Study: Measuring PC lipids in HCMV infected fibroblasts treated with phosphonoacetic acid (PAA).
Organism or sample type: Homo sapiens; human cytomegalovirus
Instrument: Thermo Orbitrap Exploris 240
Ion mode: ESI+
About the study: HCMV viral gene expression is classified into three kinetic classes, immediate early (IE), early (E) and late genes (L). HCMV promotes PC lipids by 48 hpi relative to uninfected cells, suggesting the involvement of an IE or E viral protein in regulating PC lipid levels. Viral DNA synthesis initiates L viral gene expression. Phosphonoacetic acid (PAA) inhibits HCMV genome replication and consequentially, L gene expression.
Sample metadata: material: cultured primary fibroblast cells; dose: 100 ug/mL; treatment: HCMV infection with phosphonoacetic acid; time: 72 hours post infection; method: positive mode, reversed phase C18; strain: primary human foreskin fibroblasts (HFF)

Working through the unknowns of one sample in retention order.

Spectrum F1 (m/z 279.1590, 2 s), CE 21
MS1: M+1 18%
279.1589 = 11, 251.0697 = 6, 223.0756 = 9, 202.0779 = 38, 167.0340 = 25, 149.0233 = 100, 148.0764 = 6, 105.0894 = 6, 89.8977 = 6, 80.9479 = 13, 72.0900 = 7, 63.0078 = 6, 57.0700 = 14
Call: Composition C16H23O4+; not identified further. This scan alone may not settle the call.
Fragment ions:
57.0700: C4H9+
63.0078: CH3O3+
149.0233: C8H5O3+ loss of C8H18O
167.0340: C8H7O4+ loss of C8H16
279.1589: C16H23O4+ precursor
Possible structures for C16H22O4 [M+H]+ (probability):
O=C1CCC2(CC1)OOC1(O2)C2CC3CC(C2)CC1C3 (12%)
Octyl hydrogen phthalate, CCCCCCCCOC(=O)c1ccccc1C(=O)O (4%)
Diisobutyl phthalate, CC(C)COC(=O)c1ccccc1C(=O)OCC(C)C (4%)
Dibutyl phthalate, CCCCOC(=O)c1ccccc1C(=O)OCCCC (3%)
none of these (77%)

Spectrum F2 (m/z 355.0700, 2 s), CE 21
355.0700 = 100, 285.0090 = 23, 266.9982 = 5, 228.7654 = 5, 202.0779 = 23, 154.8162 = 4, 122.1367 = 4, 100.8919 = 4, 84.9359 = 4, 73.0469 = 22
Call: Reads as siloxane background ion.

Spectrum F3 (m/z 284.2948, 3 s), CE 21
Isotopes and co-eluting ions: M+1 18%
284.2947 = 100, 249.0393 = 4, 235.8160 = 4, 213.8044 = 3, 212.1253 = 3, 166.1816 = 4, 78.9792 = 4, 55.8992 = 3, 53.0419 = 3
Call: Tentative composition C18H38NO+.

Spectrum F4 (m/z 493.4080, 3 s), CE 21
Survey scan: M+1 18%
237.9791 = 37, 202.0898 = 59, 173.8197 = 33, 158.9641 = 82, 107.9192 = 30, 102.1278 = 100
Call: Tentative composition C30H54NO4+. The selected precursor is its M+1 isotope peak.

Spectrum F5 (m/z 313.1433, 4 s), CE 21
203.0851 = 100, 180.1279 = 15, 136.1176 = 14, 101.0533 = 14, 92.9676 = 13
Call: Tentative composition C19H21O4+.
Fragment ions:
203.0851: C16H11+ loss of C3H10O4

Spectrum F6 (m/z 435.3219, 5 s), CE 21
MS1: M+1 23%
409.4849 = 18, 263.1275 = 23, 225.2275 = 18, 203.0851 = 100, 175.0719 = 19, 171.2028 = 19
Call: Formula candidates: C25H43N2O4+ (46% of fragment height). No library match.

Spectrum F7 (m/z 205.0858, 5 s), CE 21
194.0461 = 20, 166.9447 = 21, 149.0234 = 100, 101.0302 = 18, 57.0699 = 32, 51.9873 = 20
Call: Composition C12H13O3+; not identified further.
Fragment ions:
57.0699: C4H9+ loss of C8H4O3
149.0234: C8H5O3+ loss of C4H8
Possible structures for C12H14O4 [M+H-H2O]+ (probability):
Diethyl phthalate, CCOC(=O)c1ccccc1C(=O)OCC (30%)
Monobutyl phthalate, CCCCOC(=O)c1ccccc1C(=O)O (7%)
none of these (63%)

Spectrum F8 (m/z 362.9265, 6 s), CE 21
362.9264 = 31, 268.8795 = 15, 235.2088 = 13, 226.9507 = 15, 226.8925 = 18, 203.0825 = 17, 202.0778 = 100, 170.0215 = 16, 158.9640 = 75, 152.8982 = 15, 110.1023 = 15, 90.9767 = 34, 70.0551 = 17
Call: Reads as salt cluster ion (C5HO6F6Na4+).

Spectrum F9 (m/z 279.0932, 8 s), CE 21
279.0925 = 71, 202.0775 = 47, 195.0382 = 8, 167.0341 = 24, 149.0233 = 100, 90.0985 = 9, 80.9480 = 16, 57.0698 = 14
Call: Tentative composition C18H16OP+. The call may need more than this one scan. The spectrum may be mixed.

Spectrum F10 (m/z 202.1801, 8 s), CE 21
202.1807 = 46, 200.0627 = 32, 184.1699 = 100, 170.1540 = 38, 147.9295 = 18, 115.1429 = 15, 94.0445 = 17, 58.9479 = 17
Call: C11H24NO2+; most likely C11H23NO2 as [M+H]+. No structure assigned. This scan alone may not settle the call.
Fragment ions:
170.1540: C10H20NO+ loss of CH4O
184.1699: C11H22NO+ loss of H2O
202.1807: C11H24NO2+ precursor
Possible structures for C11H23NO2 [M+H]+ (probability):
11-aminoundecanoicacid, NCCCCCCCCCCC(=O)O (27%)
none of these (73%)

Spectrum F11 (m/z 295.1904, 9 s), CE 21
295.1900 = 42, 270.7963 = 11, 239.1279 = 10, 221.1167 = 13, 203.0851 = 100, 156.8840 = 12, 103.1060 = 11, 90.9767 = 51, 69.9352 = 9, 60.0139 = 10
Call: Tentative composition C17H27O4+. Another ion of the same compound would help confirm this. Much of the strong signal is not assigned to this ion. The spectrum may be mixed.

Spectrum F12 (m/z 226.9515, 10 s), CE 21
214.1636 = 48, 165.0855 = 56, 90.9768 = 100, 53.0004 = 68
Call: Reads as salt cluster ion (C3HO4F3Na3+). This scan alone may not settle the call.

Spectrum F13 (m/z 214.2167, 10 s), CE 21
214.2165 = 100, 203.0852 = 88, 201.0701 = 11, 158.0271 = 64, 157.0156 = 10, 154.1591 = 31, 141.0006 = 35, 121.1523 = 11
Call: Tentative composition C13H28NO+. The call may need more than this one scan. Much of the strong signal is not assigned to this ion. The spectrum may be mixed.

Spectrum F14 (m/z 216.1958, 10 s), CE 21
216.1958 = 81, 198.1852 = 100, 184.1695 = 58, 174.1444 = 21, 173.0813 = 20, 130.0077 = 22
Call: C12H26NO2+; most likely C12H25NO2 as [M+H]+. No structure assigned.
Fragment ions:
184.1695: C11H22NO+ loss of CH4O
198.1852: C12H24NO+ loss of H2O
216.1958: C12H26NO2+ precursor

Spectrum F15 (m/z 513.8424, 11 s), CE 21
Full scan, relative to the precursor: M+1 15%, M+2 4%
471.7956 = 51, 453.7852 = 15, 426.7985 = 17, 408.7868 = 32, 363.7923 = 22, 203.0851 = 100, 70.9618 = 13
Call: Reads as inorganic or metal-containing ion.

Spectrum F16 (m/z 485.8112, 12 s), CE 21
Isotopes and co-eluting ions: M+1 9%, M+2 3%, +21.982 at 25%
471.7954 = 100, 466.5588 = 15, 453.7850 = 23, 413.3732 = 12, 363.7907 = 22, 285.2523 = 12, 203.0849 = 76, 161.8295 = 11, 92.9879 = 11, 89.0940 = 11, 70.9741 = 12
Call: Reads as inorganic or metal-containing ion.

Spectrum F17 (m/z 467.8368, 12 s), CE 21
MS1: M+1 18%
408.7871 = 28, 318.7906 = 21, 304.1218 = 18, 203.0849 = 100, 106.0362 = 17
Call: Reads as inorganic or metal-containing ion. This scan alone may not settle the call.

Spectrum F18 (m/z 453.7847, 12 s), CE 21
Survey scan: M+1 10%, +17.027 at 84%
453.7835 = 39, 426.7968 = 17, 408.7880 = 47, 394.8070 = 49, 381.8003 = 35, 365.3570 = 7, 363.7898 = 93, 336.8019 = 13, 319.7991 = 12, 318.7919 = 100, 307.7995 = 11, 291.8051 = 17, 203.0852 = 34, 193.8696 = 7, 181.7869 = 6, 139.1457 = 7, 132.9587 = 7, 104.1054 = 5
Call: Reads as inorganic or metal-containing ion.

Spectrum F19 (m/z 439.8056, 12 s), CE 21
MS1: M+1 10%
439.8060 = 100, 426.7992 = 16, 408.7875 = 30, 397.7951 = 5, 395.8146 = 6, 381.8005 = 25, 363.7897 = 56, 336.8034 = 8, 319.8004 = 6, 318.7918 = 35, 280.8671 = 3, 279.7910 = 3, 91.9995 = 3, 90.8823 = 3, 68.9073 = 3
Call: Reads as inorganic or metal-containing ion.

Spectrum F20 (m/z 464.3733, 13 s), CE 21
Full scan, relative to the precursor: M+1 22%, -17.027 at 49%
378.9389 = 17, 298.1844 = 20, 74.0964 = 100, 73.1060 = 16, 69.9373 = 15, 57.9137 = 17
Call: Tentative composition C28H50NO4+.
Fragment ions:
74.0964: C4H12N+

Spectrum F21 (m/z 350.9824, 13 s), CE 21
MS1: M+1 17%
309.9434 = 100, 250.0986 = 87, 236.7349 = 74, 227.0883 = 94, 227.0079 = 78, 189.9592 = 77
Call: Reads as inorganic or metal-containing ion. This scan alone may not settle the call.

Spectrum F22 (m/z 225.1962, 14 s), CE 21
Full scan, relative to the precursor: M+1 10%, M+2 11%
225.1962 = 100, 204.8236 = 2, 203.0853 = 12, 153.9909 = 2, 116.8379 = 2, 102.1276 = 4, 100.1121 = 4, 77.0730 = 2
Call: Composition C13H25N2O+; not identified further. This scan alone may not settle the call.
